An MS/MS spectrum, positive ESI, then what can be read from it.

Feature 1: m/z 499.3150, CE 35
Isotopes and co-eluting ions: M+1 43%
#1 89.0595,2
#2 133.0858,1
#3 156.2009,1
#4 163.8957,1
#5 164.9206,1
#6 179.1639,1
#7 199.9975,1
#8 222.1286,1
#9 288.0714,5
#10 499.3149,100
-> Small ions: 89.0595 C4H9O2+. Often a marker: 89.0595 (polyethylene glycol unit); isomers are possible. Candidate ion formulas, none certain: C22H48N2O8P+ (58% of fragment height). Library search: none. Elutes at 457 s.

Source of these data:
Species: Homo sapiens
Mass spectrometer: Obitrap ID-X Tribrid
Run details: material: tibial bone; method: reversed-phase C18, positive ESI, lipidomics; clinical group: deceased body donor; time: 834 days post-mortem; decomposition stage: Skeletonised
Project: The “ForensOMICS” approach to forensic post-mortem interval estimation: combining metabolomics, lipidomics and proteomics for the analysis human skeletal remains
